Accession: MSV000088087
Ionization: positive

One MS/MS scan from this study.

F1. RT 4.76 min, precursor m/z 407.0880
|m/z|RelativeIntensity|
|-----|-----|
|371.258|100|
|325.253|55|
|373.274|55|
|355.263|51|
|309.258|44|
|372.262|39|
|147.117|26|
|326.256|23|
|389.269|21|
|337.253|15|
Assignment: Small ions: 147.117 C11H15+. No formula scored well. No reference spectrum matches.
